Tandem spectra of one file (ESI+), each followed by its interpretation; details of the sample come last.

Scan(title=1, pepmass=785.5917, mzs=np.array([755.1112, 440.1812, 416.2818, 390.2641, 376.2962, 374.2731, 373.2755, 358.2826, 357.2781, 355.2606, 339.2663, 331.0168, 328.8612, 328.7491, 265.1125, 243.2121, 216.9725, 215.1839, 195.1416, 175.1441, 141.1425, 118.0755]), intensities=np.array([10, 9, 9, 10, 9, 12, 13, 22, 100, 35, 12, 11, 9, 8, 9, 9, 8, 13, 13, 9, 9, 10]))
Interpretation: The ion is C48H81O8+. Eluted at 387 s.

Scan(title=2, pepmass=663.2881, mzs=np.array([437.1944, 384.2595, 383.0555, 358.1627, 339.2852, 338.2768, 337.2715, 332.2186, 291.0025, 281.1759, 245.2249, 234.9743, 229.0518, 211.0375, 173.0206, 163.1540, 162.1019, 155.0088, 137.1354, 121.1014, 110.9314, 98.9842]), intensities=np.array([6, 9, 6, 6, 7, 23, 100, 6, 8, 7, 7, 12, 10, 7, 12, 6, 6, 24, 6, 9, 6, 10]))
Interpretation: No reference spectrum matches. No formula scored well. By mass alone: 162.1019 C9H12N3+, 121.1014 C9H13+. Eluted at 388 s.

Scan(title=3, pepmass=875.5858, mzs=np.array([545.3323, 544.3326, 522.3597, 441.3136, 440.2990, 439.2967, 438.4070, 438.2982, 438.1730, 421.2916, 420.2797, 417.4565, 417.2379, 404.9449, 395.2527, 284.2942, 267.2887, 238.9873, 183.9208, 155.0176, 104.1059, 85.1062]), intensities=np.array([12, 12, 8, 4, 7, 26, 7, 100, 4, 7, 17, 5, 5, 4, 7, 8, 12, 5, 7, 6, 14, 5]), ann=["", "", "", "", "", "", "", "", "", "", "", "", "", "", "C21H35N2O5+", "C18H38NO+", "", "C6H9O6P2+", "", "", "", ""])
Interpretation: Best ion formula, uncertain: C42H89N2O12P2+. Another ion of the same compound would help confirm this. Estimated probability 0.80. Eluted at 418 s.

Scan(title=4, pepmass=475.3308, mzs=np.array([473.3826, 473.3050, 472.3252, 472.2580, 432.3384, 275.1520, 260.2253, 260.1943, 259.1870, 258.1838, 243.1600, 242.1534, 234.2146, 228.1391, 216.1432, 215.1334, 188.1014, 160.1263, 157.0199, 152.0605, 143.0120, 134.9791]), intensities=np.array([10, 6, 9, 6, 8, 7, 7, 6, 22, 100, 11, 14, 6, 12, 8, 8, 7, 8, 7, 7, 7, 7]), ann=["", "", "", "", "", "", "", "", "", "C17H24NO+", "", "C16H20NO+", "", "C15H18NO+", "", "", "", "", "", "", "", ""])
Interpretation: Best ion formula, uncertain: C31H43N2O2+. Estimated probability 0.57. Eluted at 580 s.

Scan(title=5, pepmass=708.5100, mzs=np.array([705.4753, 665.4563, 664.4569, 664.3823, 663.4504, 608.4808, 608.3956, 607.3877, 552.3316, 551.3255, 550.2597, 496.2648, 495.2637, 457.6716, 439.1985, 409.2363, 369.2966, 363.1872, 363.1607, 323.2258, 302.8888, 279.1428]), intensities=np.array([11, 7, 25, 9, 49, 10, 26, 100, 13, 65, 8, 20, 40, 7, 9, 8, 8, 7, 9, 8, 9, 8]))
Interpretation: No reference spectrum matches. No formula scored well. Precursor loses C2H7N to 663.4504. Eluted at 583 s.

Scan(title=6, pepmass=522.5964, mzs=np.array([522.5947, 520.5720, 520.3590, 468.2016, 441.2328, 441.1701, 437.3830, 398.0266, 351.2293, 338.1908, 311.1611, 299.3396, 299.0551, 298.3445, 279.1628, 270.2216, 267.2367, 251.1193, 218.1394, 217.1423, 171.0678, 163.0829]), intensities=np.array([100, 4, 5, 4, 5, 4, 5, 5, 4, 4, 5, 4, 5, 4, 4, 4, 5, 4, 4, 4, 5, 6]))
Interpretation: Best ion formula, uncertain: C36H76N+. Eluted at 589 s.

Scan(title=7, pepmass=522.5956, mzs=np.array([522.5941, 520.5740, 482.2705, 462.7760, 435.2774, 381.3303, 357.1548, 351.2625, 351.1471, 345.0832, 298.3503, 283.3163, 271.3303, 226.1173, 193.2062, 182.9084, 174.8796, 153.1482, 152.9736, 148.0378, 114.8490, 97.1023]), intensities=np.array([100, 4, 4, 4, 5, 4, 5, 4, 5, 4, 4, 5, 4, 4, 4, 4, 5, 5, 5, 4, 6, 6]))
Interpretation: Best ion formula, uncertain: C36H76N+. A better scan would help confirm this. Eluted at 620 s.

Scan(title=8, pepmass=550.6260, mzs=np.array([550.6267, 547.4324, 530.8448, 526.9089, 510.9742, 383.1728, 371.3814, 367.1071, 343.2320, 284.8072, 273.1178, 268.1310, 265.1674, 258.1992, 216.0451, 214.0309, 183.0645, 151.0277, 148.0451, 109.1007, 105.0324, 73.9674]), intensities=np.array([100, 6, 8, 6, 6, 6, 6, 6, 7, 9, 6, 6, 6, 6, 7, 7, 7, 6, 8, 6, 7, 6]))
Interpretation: Best ion formula, uncertain: C38H80N+. A better scan would help confirm this. Eluted at 628 s.

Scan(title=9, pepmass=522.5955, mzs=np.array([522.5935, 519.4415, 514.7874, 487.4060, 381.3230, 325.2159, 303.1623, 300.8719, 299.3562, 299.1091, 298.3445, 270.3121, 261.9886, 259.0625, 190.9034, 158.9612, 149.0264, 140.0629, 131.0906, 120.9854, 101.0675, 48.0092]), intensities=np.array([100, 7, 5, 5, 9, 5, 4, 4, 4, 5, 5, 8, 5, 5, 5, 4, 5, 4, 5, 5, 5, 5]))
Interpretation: Best ion formula, uncertain: C36H76N+. Eluted at 652 s.

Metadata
Sample origin: Mus musculus
Instrument: maXis
Sex: female
Genotype: specific pathogen free
Health: healthy
Method: extraction methanol-water (1:1); C18 positive ESI
Extract: methanol-water (1:1)
Dataset: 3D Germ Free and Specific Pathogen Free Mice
Keywords: mouse
